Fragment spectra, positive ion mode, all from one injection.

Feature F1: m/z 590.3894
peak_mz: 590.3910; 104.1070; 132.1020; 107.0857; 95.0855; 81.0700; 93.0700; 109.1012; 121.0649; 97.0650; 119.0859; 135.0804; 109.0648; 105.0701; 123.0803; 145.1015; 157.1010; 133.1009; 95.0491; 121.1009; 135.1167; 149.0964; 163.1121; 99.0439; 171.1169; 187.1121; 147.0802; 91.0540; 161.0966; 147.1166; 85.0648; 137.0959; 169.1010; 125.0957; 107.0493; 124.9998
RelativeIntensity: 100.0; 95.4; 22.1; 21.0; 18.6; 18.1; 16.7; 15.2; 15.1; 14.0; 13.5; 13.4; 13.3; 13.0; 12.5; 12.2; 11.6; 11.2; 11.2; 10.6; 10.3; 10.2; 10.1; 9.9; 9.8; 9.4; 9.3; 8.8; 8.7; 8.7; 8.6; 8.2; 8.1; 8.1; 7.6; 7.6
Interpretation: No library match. Ranked ion formulas (unconfirmed): C30H56NO10+ (100% of fragment height). If C30H56NO10+: assigned ions: 187.1121 C13H15O+, 171.1169 C13H15+, 169.1010 C13H13+, 163.1121 C11H15O+, 161.0966 C11H13O+, 157.1010 C12H13+, 149.0964 C10H13O+, 147.1166 C11H15+, 147.0802 C10H11O+, 145.1015 C11H13+, 137.0959 C9H13O+, 135.1167 C10H15+, 135.0804 C9H11O+, 133.1009 C10H13+, 125.0957 C8H13O+, 123.0803 C8H11O+, 121.1009 C9H13+, 121.0649 C8H9O+, 119.0859 C9H11+, 109.1012 C8H13+, 109.0648 C7H9O+, 107.0857 C8H11+, 107.0493 C7H7O+, 105.0701 C8H9+, 99.0439 C5H7O2+, 97.0650 C6H9O+, 95.0855 C7H11+, 95.0491 C6H7O+, 93.0700 C7H9+, 91.0540 C7H7+, 85.0648 C5H9O+, 81.0700 C6H9+. Elutes at 10.0 min.

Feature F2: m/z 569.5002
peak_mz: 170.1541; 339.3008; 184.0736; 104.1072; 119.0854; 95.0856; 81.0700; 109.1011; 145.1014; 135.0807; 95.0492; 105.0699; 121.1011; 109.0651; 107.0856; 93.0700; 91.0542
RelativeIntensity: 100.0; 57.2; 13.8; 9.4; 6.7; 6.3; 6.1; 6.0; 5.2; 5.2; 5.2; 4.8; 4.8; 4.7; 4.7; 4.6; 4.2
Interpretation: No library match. Ranked ion formulas (unconfirmed): C32H65N4O4+ (97% of fragment height). Fragments with one fitting formula: 170.1541 C10H20NO+, 145.1014 C11H13+, 135.0807 C9H11O+, 119.0854 C9H11+, 109.1011 C8H13+, 104.1072 C5H14NO+, 95.0856 C7H11+, 95.0492 C6H7O+, 81.0700 C6H9+. Elutes at 9.8 min.

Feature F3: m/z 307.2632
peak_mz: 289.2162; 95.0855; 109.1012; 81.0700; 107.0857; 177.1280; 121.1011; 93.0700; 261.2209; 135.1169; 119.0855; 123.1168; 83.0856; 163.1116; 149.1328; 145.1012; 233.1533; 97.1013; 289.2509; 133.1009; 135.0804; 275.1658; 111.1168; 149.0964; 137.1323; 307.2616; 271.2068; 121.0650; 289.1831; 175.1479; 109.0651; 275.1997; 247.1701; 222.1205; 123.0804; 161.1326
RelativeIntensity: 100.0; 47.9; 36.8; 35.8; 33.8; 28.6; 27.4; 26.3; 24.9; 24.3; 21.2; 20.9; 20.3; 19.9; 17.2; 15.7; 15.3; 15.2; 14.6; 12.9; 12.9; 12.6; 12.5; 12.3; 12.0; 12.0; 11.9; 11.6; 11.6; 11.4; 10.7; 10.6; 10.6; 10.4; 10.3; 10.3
assignment: -; C7H11+; C8H13+; C6H9+; C8H11+; C12H17O+; C9H13+; C7H9+; C18H29O+ (C2H6O lost); C10H15+; C9H11+; C9H15+; C6H11+; C11H15O+; C11H17+; C11H13+; -; C7H13+; -; C10H13+; C9H11O+; -; C8H15+; C10H13O+; C10H17+; C20H35O2+ (precursor); -; C8H9O+; -; C13H19+; C7H9O+; -; -; -; C8H11O+; C12H17+
Interpretation: Likely formula C20H34O2 ([M+H]+, ion C20H35O2+). Elutes at 10.3 min.

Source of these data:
Source given for the study: Ocean Environmental Samples
Mass spectrometer: Q Exactive
Study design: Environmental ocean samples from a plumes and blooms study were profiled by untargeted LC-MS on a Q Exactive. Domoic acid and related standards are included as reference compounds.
This injection: method: Q Exactive LC-MS
Title: 220420 PlumesBlooms EnvMetabOrbi
Accession: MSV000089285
